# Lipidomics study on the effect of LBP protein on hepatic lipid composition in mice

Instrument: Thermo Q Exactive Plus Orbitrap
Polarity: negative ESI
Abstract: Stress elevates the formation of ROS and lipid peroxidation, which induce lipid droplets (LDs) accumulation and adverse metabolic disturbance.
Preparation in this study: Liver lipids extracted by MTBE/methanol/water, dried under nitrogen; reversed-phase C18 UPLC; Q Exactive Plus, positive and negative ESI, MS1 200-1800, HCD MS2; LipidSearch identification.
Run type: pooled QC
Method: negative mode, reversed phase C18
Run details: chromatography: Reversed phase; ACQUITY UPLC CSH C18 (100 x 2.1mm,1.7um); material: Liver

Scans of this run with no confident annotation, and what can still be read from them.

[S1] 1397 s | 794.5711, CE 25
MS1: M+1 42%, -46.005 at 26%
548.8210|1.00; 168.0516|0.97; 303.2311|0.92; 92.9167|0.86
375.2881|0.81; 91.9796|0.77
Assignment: Ion formula probably C45H81NO8P-.

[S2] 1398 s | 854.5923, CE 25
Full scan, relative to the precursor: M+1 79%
303.2319|1.00 = C20H31O2-; 794.5676|0.87 = C45H81NO8P- loss of C2H4O2; 283.2646|0.41 = C18H35O2-; 229.0123|0.38 = C5H10O8P-
Assignment: Probably PC 38:4, C46H84NO8P, as [M+HCOO]-.

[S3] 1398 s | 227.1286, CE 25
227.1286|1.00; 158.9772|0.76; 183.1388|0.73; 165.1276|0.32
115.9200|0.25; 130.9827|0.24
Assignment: Ion formula C12H19O4-; adduct and structure open. The spectrum may be mixed.
